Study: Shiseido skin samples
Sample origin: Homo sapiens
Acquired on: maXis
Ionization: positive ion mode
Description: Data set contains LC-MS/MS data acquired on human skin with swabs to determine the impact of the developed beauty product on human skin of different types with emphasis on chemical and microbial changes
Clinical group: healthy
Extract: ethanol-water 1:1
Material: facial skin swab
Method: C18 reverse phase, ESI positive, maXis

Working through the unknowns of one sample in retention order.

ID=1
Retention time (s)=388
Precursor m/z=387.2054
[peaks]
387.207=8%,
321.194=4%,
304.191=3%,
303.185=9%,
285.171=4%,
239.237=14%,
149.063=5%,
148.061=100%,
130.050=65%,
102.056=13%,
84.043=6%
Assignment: By mass alone: 102.056 C4H8NO2+. Ranked ion formulas (unconfirmed): C17H31N4O4S+ (score 0.17, explains 87%). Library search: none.

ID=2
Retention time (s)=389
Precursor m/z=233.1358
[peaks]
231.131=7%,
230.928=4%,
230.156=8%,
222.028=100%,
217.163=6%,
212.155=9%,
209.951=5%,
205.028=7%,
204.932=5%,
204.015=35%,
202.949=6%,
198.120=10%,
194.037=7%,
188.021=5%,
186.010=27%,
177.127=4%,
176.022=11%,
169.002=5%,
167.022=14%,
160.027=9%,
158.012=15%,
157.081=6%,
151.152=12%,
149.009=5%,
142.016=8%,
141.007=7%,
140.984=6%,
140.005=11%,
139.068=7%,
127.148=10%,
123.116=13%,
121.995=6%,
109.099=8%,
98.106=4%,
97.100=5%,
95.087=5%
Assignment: By mass alone: 127.148 C9H19+, 95.087 C7H11+. Formula: undetermined. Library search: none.

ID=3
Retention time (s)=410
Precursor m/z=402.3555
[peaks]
402.355=25% <C23H48NO4+ precursor>,
400.724=5%,
400.391=6%,
400.312=41%,
393.020=6%,
381.202=11%,
373.230=7%,
373.045=9%,
367.217=7%,
355.204=4%,
339.800=9%,
320.988=4%,
317.199=10%,
317.111=7%,
314.880=6%,
311.296=5% <C20H39O2+>,
292.248=6% <C15H34NO4+>,
286.269=5%,
281.173=9%,
272.884=4%,
269.273=20%,
268.911=4%,
268.264=100% <C17H34NO+>,
227.125=7%,
202.112=8%,
191.054=6%,
172.027=6%,
149.012=7%,
117.090=3%
Assignment: Best ion formula, uncertain: C23H48NO4+. This scan alone may not settle the call.

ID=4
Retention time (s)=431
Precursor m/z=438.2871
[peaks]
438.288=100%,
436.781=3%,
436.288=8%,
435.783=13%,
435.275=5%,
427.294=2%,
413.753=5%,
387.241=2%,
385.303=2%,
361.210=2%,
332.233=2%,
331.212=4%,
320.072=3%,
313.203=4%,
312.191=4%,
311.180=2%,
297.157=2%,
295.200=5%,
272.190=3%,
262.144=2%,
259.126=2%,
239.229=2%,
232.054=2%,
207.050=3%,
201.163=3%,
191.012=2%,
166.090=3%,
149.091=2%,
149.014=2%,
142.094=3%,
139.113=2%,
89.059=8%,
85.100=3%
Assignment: By mass alone: 149.091 C5H13N2O3+, 89.059 C4H9O2+, 85.100 C6H13+. Formula: undetermined. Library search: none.

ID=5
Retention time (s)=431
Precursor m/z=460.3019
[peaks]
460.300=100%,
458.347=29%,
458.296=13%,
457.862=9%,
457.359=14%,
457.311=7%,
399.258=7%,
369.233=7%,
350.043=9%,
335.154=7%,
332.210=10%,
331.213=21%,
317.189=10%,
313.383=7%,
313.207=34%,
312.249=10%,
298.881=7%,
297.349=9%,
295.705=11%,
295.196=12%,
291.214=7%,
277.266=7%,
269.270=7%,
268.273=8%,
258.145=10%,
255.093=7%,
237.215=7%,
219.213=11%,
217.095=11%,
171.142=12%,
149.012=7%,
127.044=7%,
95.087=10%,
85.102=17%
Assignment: By mass alone: 95.087 C7H11+, 85.102 C6H13+. Formula: undetermined. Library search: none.

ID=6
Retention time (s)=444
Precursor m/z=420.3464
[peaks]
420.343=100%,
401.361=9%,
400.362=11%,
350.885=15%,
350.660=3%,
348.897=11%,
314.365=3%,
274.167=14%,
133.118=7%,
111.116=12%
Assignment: Best ion formula, uncertain: C24H47NNaO3+. Another ion of the same compound would help confirm this.

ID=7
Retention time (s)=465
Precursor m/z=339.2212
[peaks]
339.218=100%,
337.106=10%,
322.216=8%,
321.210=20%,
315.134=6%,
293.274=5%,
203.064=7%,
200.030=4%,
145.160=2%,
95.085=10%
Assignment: Precursor loses H2O to 321.210. By mass alone: 145.160 C9H21O+. Formula: undetermined. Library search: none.

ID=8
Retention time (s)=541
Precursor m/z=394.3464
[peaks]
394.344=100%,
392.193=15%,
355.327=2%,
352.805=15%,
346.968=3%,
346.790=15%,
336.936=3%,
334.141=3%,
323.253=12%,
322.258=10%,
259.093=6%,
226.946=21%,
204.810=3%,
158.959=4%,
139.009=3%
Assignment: Best ion formula, uncertain: C28H44N+. This scan alone may not settle the call.

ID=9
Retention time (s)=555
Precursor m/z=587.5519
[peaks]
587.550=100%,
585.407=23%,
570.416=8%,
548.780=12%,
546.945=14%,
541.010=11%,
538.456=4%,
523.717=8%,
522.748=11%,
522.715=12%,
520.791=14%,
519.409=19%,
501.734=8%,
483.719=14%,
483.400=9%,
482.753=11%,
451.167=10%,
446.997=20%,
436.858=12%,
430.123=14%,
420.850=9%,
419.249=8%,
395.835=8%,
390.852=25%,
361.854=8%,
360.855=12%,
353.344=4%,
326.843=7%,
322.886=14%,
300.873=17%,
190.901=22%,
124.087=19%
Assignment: Best ion formula, uncertain: C36H72N2NaO2+. Another ion of the same compound would help confirm this. Much of the strong signal is not assigned to this ion.
